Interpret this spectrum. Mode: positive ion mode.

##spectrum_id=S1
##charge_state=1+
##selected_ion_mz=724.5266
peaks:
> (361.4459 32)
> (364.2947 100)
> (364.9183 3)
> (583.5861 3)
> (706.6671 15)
Best ion formula, uncertain: C41H75NO7P+. This scan alone may not settle the call. Retention time: 1209 s.

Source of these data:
Instrument: LTQ Velos ETD
Method: LC-MS/MS lipidomics, positive mode
Run type: pooled QC
Dataset: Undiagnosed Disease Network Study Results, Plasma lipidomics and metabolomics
